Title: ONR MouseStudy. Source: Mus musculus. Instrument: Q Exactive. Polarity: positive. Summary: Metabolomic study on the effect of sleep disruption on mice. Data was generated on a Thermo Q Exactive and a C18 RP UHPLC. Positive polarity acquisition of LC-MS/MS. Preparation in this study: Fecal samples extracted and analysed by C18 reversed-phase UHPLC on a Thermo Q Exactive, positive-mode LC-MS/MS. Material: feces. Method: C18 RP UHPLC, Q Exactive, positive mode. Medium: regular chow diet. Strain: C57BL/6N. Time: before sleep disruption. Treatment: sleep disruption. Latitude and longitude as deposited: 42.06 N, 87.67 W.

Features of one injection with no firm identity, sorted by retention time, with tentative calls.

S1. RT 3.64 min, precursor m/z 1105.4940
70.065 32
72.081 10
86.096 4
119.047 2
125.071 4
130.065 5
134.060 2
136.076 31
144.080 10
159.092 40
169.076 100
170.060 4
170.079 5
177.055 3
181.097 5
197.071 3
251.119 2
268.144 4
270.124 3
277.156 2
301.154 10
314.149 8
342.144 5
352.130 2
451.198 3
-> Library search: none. No confident formula. By mass alone: 72.081 C4H10N+, 70.065 C4H8N+.

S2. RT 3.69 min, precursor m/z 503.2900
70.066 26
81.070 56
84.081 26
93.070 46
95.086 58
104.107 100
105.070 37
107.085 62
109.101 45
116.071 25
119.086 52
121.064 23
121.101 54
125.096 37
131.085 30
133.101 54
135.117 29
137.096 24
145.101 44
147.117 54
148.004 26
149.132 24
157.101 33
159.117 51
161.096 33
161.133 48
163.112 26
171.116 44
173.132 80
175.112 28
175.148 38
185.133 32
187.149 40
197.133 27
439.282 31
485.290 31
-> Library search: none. No confident formula. By mass alone: 173.132 C13H17+, 161.133 C12H17+, 159.117 C12H15+, 157.101 C12H13+, 149.132 C11H17+, 147.117 C11H15+, 145.101 C11H13+, 135.117 C10H15+, 133.101 C10H13+, 131.085 C10H11+, 119.086 C9H11+, 116.071 C5H10NO2+, 109.101 C8H13+, 107.085 C8H11+, 105.070 C8H9+, 104.107 C5H14NO+, 95.086 C7H11+, 93.070 C7H9+, 84.081 C5H10N+, 81.070 C6H9+, 70.066 C4H8N+.

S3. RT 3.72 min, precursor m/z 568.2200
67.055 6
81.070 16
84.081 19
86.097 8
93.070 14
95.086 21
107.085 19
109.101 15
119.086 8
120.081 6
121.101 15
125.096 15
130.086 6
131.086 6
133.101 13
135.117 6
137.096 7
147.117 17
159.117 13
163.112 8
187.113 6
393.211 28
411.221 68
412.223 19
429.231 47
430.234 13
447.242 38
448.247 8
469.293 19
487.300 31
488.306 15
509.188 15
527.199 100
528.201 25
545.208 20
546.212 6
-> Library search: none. Candidate ion formulas, none certain: C27H38NO10S+ (score 0.13, explains 82%). By mass alone: 159.117 C12H15+, 147.117 C11H15+, 135.117 C10H15+, 133.101 C10H13+, 131.086 C10H11+, 120.081 C8H10N+, 119.086 C9H11+, 109.101 C8H13+, 107.085 C8H11+, 95.086 C7H11+, 93.070 C7H9+, 86.097 C5H12N+, 84.081 C5H10N+, 81.070 C6H9+, 67.055 C5H7+.

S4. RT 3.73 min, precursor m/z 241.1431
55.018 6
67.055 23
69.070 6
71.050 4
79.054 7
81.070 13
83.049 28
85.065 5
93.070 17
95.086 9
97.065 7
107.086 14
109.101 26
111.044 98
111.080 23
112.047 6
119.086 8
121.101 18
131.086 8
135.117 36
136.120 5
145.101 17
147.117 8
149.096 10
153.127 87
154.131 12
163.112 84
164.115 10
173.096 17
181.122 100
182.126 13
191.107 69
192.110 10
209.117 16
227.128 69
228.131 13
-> Likely formula C13H20O4 ([M+H]+, ion C13H21O4+).
Possible structures for C13H20O4 [M+H]+ (probability): methyl 7-(3-hydroxy-5-oxocyclopenten-1-yl)heptanoate, COC(=O)CCCCCCC1=CC(O)CC1=O: 0.09 | methyl 7-(2,5-dioxocyclopentyl)heptanoate, COC(=O)CCCCCCC1C(=O)CCC1=O: 0.09 | methyl 7-(2-methyl-5-oxo-2H-furan-4-yl)heptanoate, COC(=O)CCCCCCC1=CC(C)OC1=O: 0.04 | methyl 7-(4-hydroxy-5-oxocyclopenten-1-yl)heptanoate, COC(=O)CCCCCCC1=CCC(O)C1=O: 0.04 | not listed: 0.74
Peaks: 55.018 C3H3O+ | 67.055 C5H7+ | 69.070 C5H9+ | 71.050 C4H7O+ | 79.054 C6H7+ | 81.070 C6H9+ | 83.049 C5H7O+ | 85.065 C5H9O+ | 93.070 C7H9+ | 95.086 C7H11+ | 97.065 C6H9O+ | 107.086 C8H11+ | 109.101 C8H13+ | 111.044 C6H7O2+ | 111.080 C7H11O+ | 119.086 C9H11+ | 131.086 C10H11+ | 135.117 C10H15+ | 145.101 C11H13+ | 147.117 C11H15+ | 149.096 C10H13O+ | 153.127 C10H17O+ | 163.112 C11H15O+ | 173.096 C12H13O+ | 181.122 C11H17O2+ | 191.107 C12H15O2+ | 209.117 C12H17O3+ | 227.128 C12H19O4+

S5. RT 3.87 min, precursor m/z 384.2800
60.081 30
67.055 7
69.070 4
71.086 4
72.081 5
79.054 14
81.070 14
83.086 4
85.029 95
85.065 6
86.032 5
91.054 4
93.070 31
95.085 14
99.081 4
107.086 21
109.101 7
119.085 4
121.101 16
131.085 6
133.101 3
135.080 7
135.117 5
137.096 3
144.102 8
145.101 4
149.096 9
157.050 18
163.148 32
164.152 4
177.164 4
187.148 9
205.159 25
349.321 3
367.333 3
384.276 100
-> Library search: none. No confident formula. By mass alone: 163.148 C12H19+, 135.117 C10H15+, 131.085 C10H11+, 109.101 C8H13+, 107.086 C8H11+, 95.085 C7H11+, 93.070 C7H9+, 85.029 C4H5O2+, 81.070 C6H9+, 79.054 C6H7+, 72.081 C4H10N+, 67.055 C5H7+, 60.081 C3H10N+.

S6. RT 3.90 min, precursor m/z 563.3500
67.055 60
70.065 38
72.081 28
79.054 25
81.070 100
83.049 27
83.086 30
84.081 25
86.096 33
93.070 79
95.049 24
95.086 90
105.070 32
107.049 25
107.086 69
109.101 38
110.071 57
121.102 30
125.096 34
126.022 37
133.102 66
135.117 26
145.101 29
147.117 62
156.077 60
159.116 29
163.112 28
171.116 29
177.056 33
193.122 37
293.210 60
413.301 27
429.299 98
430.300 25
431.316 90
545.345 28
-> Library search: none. No confident formula. By mass alone: 147.117 C11H15+, 145.101 C11H13+, 135.117 C10H15+, 133.102 C10H13+, 109.101 C8H13+, 107.086 C8H11+, 105.070 C8H9+, 95.086 C7H11+, 93.070 C7H9+, 86.096 C5H12N+, 84.081 C5H10N+, 83.086 C6H11+, 81.070 C6H9+, 79.054 C6H7+, 72.081 C4H10N+, 70.065 C4H8N+, 67.055 C5H7+.

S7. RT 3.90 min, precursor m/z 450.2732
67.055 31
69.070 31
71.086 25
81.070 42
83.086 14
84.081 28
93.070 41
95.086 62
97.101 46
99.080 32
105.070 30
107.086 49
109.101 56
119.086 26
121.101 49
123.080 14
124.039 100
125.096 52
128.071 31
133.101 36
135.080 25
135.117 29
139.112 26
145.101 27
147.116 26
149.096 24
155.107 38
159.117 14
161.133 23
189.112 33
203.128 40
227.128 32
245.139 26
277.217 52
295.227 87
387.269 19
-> Ion formula probably C21H40NO9+. This scan alone may not settle the call.
Peaks: 67.055 C5H7+ | 69.070 C5H9+ | 71.086 C5H11+ | 81.070 C6H9+ | 83.086 C6H11+ | 93.070 C7H9+ | 95.086 C7H11+ | 97.101 C7H13+ | 99.080 C6H11O+ | 105.070 C8H9+ | 107.086 C8H11+ | 109.101 C8H13+ | 119.086 C9H11+ | 123.080 C8H11O+ | 125.096 C8H13O+ | 133.101 C10H13+ | 135.080 C9H11O+ | 135.117 C10H15+ | 139.112 C9H15O+ | 145.101 C11H13+ | 147.116 C11H15+ | 149.096 C10H13O+ | 155.107 C9H15O2+ | 159.117 C12H15+ | 161.133 C12H17+ | 189.112 C9H17O4+ | 203.128 C10H19O4+ | 227.128 C12H19O4+ | 245.139 C12H21O5+ | 277.217 C18H29O2+ | 295.227 C18H31O3+

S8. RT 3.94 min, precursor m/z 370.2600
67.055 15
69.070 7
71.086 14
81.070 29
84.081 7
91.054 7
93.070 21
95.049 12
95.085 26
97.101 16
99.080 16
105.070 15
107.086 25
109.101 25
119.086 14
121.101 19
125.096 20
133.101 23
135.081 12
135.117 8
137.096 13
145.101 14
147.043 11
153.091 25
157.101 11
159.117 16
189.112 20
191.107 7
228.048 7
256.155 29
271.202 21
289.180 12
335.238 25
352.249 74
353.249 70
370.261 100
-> Ion formula probably C20H36NO5+.
Peaks: 67.055 C5H7+ | 69.070 C5H9+ | 71.086 C5H11+ | 81.070 C6H9+ | 84.081 C5H10N+ | 91.054 C7H7+ | 93.070 C7H9+ | 95.049 C6H7O+ | 95.085 C7H11+ | 97.101 C7H13+ | 99.080 C6H11O+ | 105.070 C8H9+ | 107.086 C8H11+ | 109.101 C8H13+ | 119.086 C9H11+ | 125.096 C8H13O+ | 133.101 C10H13+ | 135.081 C9H11O+ | 135.117 C10H15+ | 137.096 C9H13O+ | 145.101 C11H13+ | 147.043 C9H7O2+ | 153.091 C9H13O2+ | 157.101 C12H13+ | 159.117 C12H15+ | 189.112 C9H17O4+ | 191.107 C12H15O2+ | 256.155 C13H22NO4+ | 289.180 C18H25O3+ | 352.249 C20H34NO4+ | 370.261 C20H36NO5+ precursor

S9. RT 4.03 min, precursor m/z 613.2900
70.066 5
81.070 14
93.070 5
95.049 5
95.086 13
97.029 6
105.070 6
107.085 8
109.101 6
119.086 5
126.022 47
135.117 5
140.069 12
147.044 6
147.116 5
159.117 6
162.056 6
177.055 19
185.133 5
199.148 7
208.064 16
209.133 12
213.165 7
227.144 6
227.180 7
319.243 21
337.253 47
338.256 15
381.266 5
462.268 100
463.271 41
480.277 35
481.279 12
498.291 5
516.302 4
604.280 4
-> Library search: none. No confident formula. By mass alone: 159.117 C12H15+, 135.117 C10H15+, 119.086 C9H11+, 109.101 C8H13+, 107.085 C8H11+, 105.070 C8H9+, 95.086 C7H11+, 93.070 C7H9+, 81.070 C6H9+.

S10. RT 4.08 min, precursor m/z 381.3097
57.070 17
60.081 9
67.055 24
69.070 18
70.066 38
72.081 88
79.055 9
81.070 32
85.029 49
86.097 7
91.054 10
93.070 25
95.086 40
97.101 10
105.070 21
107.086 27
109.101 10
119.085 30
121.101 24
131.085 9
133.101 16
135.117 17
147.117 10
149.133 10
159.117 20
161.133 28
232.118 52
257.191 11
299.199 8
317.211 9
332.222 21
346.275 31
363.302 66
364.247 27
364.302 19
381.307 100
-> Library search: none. No confident formula. Precursor loses H2O + NH3 to 346.275. By mass alone: 161.133 C12H17+, 159.117 C12H15+, 149.133 C11H17+, 147.117 C11H15+, 135.117 C10H15+, 133.101 C10H13+, 131.085 C10H11+, 119.085 C9H11+, 109.101 C8H13+, 107.086 C8H11+, 105.070 C8H9+, 97.101 C7H13+, 95.086 C7H11+, 93.070 C7H9+, 91.054 C7H7+, 86.097 C5H12N+, 85.029 C4H5O2+, 81.070 C6H9+, 79.055 C6H7+, 72.081 C4H10N+, 70.066 C4H8N+, 69.070 C5H9+, 67.055 C5H7+, 60.081 C3H10N+, 57.070 C4H9+.

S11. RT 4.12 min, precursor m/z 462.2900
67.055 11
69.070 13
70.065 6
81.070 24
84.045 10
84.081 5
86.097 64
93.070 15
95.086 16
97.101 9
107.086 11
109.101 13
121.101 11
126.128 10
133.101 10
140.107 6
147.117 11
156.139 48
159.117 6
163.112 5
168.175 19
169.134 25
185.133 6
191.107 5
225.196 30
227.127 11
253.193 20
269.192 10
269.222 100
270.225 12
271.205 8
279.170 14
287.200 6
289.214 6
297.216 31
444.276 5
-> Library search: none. No confident formula. By mass alone: 168.175 C11H22N+, 159.117 C12H15+, 147.117 C11H15+, 133.101 C10H13+, 126.128 C8H16N+, 109.101 C8H13+, 107.086 C8H11+, 97.101 C7H13+, 95.086 C7H11+, 93.070 C7H9+, 86.097 C5H12N+, 84.081 C5H10N+, 84.045 C4H6NO+, 81.070 C6H9+, 70.065 C4H8N+, 69.070 C5H9+, 67.055 C5H7+.

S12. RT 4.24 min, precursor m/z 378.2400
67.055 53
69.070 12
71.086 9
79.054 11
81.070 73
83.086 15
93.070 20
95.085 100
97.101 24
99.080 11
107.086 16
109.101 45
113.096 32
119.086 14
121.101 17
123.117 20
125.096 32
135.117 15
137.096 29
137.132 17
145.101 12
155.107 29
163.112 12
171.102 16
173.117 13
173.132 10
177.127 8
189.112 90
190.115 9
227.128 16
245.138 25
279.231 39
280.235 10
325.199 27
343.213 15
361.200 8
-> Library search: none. Candidate ion formulas, none certain: C18H37NO5P+ (score 0.29, explains 100%). By mass alone: 145.101 C11H13+, 137.132 C10H17+, 135.117 C10H15+, 123.117 C9H15+, 119.086 C9H11+, 109.101 C8H13+, 107.086 C8H11+, 97.101 C7H13+, 95.085 C7H11+, 93.070 C7H9+, 83.086 C6H11+, 81.070 C6H9+, 79.054 C6H7+, 71.086 C5H11+, 69.070 C5H9+, 67.055 C5H7+.

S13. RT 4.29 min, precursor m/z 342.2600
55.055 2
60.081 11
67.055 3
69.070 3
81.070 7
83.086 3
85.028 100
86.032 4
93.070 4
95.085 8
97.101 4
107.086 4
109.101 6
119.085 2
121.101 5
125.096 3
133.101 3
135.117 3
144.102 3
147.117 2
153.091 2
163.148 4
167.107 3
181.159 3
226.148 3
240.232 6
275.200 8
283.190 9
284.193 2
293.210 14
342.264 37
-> Ion formula probably C19H36NO4+.
Peaks: 60.081 C3H10N+ | 81.070 C6H9+ | 85.028 C4H5O2+ | 95.085 C7H11+ | 97.101 C7H13+ | 107.086 C8H11+ | 109.101 C8H13+ | 240.232 C15H30NO+ | 275.200 C18H27O2+ | 283.190 C16H27O4+ | 293.210 C18H29O3+ | 342.264 C19H36NO4+ precursor

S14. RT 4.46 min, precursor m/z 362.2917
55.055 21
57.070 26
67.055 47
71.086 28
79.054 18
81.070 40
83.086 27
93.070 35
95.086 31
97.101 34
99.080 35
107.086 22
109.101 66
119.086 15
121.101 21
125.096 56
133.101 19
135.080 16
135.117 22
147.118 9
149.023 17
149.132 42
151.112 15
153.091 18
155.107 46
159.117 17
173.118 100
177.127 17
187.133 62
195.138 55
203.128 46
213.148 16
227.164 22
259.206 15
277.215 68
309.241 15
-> Likely formula C19H36O5 ([M+NH4]+, ion C19H40NO5+). Likely class: Fatty Acyls.
Peaks: 55.055 C4H7+ | 57.070 C4H9+ | 67.055 C5H7+ | 71.086 C5H11+ | 79.054 C6H7+ | 81.070 C6H9+ | 83.086 C6H11+ | 93.070 C7H9+ | 95.086 C7H11+ | 97.101 C7H13+ | 99.080 C6H11O+ | 107.086 C8H11+ | 109.101 C8H13+ | 119.086 C9H11+ | 125.096 C8H13O+ | 133.101 C10H13+ | 135.080 C9H11O+ | 135.117 C10H15+ | 147.118 C11H15+ | 149.132 C11H17+ | 151.112 C10H15O+ | 153.091 C9H13O2+ | 155.107 C9H15O2+ | 159.117 C12H15+ | 173.118 C9H17O3+ | 177.127 C12H17O+ | 187.133 C10H19O3+ | 195.138 C12H19O2+ | 203.128 C10H19O4+ | 259.206 C18H27O+ | 277.215 C18H29O2+ | 309.241 C19H33O3+

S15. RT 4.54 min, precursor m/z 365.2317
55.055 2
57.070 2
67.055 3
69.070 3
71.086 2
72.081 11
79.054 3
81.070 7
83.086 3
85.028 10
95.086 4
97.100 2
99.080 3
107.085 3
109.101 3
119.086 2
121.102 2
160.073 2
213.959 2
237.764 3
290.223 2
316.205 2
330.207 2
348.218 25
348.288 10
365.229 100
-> Ion formula probably C21H33O5+. The call may need more than this one scan.

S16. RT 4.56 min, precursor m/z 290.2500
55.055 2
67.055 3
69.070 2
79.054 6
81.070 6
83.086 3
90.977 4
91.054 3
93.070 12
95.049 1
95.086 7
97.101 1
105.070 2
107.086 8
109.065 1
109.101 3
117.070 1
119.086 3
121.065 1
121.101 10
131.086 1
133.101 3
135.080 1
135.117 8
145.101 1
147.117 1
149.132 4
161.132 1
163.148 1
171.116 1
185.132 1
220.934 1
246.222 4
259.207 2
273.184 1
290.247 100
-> Ion formula probably C19H32NO+.
Peaks: 55.055 C4H7+ | 67.055 C5H7+ | 69.070 C5H9+ | 79.054 C6H7+ | 81.070 C6H9+ | 83.086 C6H11+ | 91.054 C7H7+ | 93.070 C7H9+ | 95.049 C6H7O+ | 95.086 C7H11+ | 97.101 C7H13+ | 105.070 C8H9+ | 107.086 C8H11+ | 109.065 C7H9O+ | 109.101 C8H13+ | 117.070 C9H9+ | 119.086 C9H11+ | 121.065 C8H9O+ | 131.086 C10H11+ | 133.101 C10H13+ | 135.080 C9H11O+ | 135.117 C10H15+ | 145.101 C11H13+ | 147.117 C11H15+ | 149.132 C11H17+ | 161.132 C12H17+ | 163.148 C12H19+ | 246.222 C17H28N+ | 259.207 C18H27O+ | 290.247 C19H32NO+ precursor
